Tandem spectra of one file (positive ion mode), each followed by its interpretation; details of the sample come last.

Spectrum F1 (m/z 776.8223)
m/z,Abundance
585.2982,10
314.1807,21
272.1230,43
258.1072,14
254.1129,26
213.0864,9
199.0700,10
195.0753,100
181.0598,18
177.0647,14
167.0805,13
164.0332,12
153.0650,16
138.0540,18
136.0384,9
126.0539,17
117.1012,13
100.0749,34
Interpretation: Fragments with one fitting formula: 167.0805 C8H11N2O2+, 153.0650 C7H9N2O2+, 138.0540 C7H8NO2+, 126.0539 C6H8NO2+, 117.1012 C5H13N2O+, 100.0749 C5H10NO+. Retention time: 309 s.

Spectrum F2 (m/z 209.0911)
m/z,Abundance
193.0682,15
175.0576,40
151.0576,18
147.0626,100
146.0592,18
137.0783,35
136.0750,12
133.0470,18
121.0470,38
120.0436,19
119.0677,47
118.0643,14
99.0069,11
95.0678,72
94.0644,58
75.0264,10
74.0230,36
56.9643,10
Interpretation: Ion formula C10H13N2O3+; adduct and structure open. Some main peaks are unassigned, so the spectrum may be mixed. Retention time: 274 s.

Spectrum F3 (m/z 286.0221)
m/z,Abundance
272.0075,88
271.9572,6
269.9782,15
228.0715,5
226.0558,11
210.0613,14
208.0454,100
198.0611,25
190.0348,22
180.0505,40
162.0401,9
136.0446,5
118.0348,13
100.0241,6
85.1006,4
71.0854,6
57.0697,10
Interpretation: Fragments with one fitting formula: 162.0401 C6H4N5O+, 71.0854 C5H11+, 57.0697 C4H9+. Retention time: 308 s.

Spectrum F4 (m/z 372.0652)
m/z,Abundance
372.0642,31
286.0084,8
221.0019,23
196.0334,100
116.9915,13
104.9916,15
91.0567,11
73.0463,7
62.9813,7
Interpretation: Ranked ion formulas (unconfirmed): C15H19NO6PS+ 0.77. The first would be C15H18NO6PS as [M+H]+. Under C15H19NO6PS+: main product ions: 221.0019 C7H10O4PS+, 91.0567 C4H11S+. Precursor loses C6H8O6 to 196.0334. Retention time: 274 s.

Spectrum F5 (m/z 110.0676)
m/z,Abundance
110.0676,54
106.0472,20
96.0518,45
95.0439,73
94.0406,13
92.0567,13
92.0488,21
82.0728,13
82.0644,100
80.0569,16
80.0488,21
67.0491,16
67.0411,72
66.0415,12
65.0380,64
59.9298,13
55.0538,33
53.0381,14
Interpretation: Ion formula probably C7H9O+. The selected precursor is its M+1 isotope peak. Retention time: 303 s.

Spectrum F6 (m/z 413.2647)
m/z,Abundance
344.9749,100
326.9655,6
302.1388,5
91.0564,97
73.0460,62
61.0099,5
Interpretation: Ion formula probably C24H38NaO4+. A better scan would help confirm this. Some main peaks are unassigned, so the spectrum may be mixed. Retention time: 207 s.

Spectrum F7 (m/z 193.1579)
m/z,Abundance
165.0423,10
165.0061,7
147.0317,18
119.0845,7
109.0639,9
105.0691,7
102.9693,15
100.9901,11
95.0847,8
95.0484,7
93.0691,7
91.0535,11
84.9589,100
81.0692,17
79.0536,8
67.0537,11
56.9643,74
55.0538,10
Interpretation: Ion formula probably C13H21O+. This ion alone may not settle the call. Some main peaks are unassigned, so the spectrum may be mixed. Retention time: 208 s.

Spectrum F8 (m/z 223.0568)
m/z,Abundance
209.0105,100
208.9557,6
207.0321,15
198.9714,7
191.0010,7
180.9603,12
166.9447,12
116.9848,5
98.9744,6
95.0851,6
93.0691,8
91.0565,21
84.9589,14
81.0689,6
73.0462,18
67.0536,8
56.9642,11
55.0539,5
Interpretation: Fragments with one fitting formula: 95.0851 C7H11+, 93.0691 C7H9+, 81.0689 C6H9+, 67.0536 C5H7+. Retention time: 263 s.

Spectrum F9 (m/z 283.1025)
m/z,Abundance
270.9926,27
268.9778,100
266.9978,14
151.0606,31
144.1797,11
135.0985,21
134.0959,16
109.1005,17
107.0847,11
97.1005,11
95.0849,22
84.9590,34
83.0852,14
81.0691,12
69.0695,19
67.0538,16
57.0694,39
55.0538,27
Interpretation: Precursor loses C5H8O4 to 151.0606. Fragments with one fitting formula: 151.0606 C6H7N4O+, 107.0847 C8H11+, 83.0852 C6H11+, 81.0691 C6H9+, 69.0695 C5H9+, 67.0538 C5H7+, 57.0694 C4H9+, 55.0538 C4H7+. Retention time: 312 s.

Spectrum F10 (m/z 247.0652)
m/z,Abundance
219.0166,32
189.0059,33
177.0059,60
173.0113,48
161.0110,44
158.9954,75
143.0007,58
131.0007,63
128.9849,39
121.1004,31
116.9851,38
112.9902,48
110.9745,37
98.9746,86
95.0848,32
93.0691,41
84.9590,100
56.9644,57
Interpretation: Unknown. Retention time: 242 s.

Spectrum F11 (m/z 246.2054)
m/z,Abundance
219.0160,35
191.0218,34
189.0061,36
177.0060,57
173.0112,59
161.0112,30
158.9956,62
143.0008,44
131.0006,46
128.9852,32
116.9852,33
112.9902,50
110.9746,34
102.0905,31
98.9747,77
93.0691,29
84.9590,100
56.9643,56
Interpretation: Ion formula C13H28NO3+; adduct and structure open. A better scan would help confirm this. Some main peaks are unassigned, so the spectrum may be mixed. Retention time: 255 s.

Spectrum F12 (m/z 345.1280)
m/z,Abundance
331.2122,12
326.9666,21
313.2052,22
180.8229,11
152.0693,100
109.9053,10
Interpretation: Likely Acetaminophen glucuronide, CC(=O)Nc1ccc(OC2OC(C(=O)O)C(O)C(O)C2O)cc1 or a close isomer (C14H17NO8, [M+NH4]+). Likely class: Organooxygen compounds. A better scan would help confirm this. Estimated probability 0.90. Retention time: 276 s.
Assigned peaks: 152.0693 C8H10NO2+ (C6H11NO6 lost)
Ranked candidates for C14H17NO8 [M+NH4]+: Acetaminophen glucuronide, CC(=O)Nc1ccc(OC2OC(C(=O)O)C(O)C(O)C2O)cc1 (0.90); not listed (0.10)

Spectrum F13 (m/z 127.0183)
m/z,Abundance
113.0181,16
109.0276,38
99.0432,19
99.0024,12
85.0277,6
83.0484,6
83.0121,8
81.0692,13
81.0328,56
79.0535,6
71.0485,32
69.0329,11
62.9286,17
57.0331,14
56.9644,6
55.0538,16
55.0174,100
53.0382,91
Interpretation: Ion formula probably C9H3O+. Retention time: 251 s.

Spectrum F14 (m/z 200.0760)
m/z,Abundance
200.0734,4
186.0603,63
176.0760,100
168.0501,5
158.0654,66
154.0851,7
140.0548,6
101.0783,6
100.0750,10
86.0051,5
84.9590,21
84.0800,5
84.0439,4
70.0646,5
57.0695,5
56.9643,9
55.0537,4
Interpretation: Precursor loses C2H2O to 158.0654. Retention time: 305 s.

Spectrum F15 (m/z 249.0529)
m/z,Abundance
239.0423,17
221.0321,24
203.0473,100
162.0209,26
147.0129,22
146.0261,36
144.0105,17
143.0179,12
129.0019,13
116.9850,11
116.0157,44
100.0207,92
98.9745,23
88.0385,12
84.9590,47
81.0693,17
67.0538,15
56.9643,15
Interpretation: Likely formula C8H12N2O5S ([M+H]+, ion C8H13N2O5S+). A better scan would help confirm this. Estimated probability 0.71. Retention time: 228 s.
Assigned peaks: 203.0473 C7H11N2O3S+ (CH2O2 lost); 162.0209 C5H8NO3S+ (C3H5NO2 lost); 146.0261 C5H8NO2S+ (C3H5NO3 lost); 144.0105 C5H6NO2S+ (C3H7NO3 lost); 116.0157 C4H6NOS+ (C4H7NO4 lost); 100.0207 C4H6NS+ (C4H7NO5 lost); 98.9745 H3O4S+ (C8H10N2O lost); 88.0385 C3H6NO2+ (C5H7NO3S lost); 81.0693 C6H9+ (C2H4N2O5S lost); 67.0538 C5H7+ (C3H6N2O5S lost)
Ranked candidates for C8H12N2O5S [M+H]+: CC1(C(=O)O)NC(C(=O)NCC(=O)O)CS1 (in silico) (0.08); O=C(O)CNC(=O)C1CSCC(C(=O)O)N1 (in silico) (0.04); not listed (0.88)

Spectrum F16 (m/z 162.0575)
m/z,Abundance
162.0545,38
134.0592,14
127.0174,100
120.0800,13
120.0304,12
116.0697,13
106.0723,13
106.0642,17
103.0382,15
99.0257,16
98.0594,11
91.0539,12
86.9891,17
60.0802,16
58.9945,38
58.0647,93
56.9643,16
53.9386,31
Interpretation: Likely formula C6H11NO2S ([M+H]+, ion C6H12NO2S+). Retention time: 239 s.

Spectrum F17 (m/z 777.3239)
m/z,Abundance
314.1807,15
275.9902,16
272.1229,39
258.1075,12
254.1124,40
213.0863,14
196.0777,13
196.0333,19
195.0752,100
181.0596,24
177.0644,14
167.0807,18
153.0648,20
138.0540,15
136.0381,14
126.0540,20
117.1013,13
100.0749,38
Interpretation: Fragments with one fitting formula: 167.0807 C8H11N2O2+, 153.0648 C7H9N2O2+, 138.0540 C7H8NO2+, 126.0540 C6H8NO2+, 117.1013 C5H13N2O+, 100.0749 C5H10NO+. Retention time: 308 s.

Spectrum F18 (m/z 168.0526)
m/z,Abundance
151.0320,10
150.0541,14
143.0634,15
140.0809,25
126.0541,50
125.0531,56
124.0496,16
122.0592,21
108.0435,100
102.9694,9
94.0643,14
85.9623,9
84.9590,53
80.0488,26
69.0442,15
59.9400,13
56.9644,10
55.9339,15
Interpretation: Fragments with one fitting formula: 126.0541 C6H8NO2+, 124.0496 C5H6N3O+, 122.0592 C7H8NO+, 108.0435 C6H6NO+, 94.0643 C6H8N+, 69.0442 C3H5N2+. Retention time: 280 s.

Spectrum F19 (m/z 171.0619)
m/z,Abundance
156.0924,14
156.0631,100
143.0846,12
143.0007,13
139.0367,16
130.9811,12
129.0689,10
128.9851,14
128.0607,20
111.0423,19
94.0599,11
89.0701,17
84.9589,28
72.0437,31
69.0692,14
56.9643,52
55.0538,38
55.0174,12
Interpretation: Ion formula probably C6H12NaO4+. Some main peaks are unassigned, so the spectrum may be mixed. Retention time: 207 s.

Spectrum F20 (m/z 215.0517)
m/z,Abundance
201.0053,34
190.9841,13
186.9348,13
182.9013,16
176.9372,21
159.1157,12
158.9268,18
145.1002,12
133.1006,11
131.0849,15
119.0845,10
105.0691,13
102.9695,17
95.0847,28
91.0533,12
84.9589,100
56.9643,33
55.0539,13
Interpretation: Fragments with one fitting formula: 91.0533 C7H7+, 55.0539 C4H7+. Retention time: 289 s.

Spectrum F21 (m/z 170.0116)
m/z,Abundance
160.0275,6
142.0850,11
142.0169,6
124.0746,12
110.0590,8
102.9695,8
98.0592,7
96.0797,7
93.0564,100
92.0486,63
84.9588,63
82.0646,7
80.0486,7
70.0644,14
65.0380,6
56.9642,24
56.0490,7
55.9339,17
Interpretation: Fragments with one fitting formula: 92.0486 C6H6N+, 65.0380 C5H5+. Retention time: 208 s.

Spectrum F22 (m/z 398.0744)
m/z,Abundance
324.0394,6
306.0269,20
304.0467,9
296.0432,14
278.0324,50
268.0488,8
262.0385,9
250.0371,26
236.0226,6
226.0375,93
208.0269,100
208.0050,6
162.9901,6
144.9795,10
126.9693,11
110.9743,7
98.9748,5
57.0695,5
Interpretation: No confident match or formula. Retention time: 275 s.

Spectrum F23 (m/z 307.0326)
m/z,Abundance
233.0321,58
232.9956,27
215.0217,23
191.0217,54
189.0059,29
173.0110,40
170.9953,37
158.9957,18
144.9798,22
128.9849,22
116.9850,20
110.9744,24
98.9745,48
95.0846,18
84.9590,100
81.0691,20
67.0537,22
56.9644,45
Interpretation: Reads as calcium adduct ion (CaC9H15O9+). Estimated probability 0.73. Retention time: 190 s.

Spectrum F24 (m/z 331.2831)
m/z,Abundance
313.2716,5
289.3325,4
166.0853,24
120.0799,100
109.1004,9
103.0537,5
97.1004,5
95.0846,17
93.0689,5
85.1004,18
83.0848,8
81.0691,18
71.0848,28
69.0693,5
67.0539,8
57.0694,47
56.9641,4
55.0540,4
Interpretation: Ranked ion formulas (unconfirmed): C20H35N4+ 0.09. Fragments with one fitting formula: 120.0799 C8H10N+, 109.1004 C8H13+, 95.0846 C7H11+, 85.1004 C6H13+, 83.0848 C6H11+, 81.0691 C6H9+, 71.0848 C5H11+, 69.0693 C5H9+, 67.0539 C5H7+, 57.0694 C4H9+. Commonly read as 120.0799 (phenylalanine immonium), though other structures fit. Retention time: 300 s.

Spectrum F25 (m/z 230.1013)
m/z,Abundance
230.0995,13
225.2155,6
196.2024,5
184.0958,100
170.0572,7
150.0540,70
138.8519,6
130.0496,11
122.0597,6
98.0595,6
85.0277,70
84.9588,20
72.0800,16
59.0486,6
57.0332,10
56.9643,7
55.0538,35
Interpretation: Tentatively CC(C)C(NC(=O)C1=COCCO1)C(=O)O (C10H15NO5, [M+H]+). Likely class: Carboxylic acids and derivatives. Estimated probability 0.54. Retention time: 293 s.
Assigned peaks: 230.0995 C10H16NO5+ precursor; 184.0958 C9H14NO3+ (CH2O2 lost); 150.0540 C8H8NO2+ (C2H8O3 lost); 130.0496 C5H8NO3+ (C5H8O2 lost); 122.0597 C7H8NO+ (C3H8O4 lost); 98.0595 C5H8NO+ (C5H8O4 lost); 85.0277 C4H5O2+ (C6H11NO3 lost); 72.0800 C4H10N+ (C6H6O5 lost); 59.0486 C3H7O+ (C7H9NO4 lost); 57.0332 C3H5O+ (C7H11NO4 lost); 55.0538 C4H7+ (C6H9NO5 lost)
Ranked candidates for C10H15NO5 [M+H]+: CC(C)C(NC(=O)C1=COCCO1)C(=O)O (0.54); CC(C)C(NC(=O)C1CCC(=O)O1)C(=O)O (in silico) (0.03); not listed (0.43)

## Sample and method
Organism or sample type: Homo sapiens
Acquired on: Orbitrap Fusion Lumos
Run details: method: C18 HSS T3, positive mode; material: plasma (NIST RM 8231 suite); group: suite 2 material A; extract: cold ethanol protein precipitation
Study: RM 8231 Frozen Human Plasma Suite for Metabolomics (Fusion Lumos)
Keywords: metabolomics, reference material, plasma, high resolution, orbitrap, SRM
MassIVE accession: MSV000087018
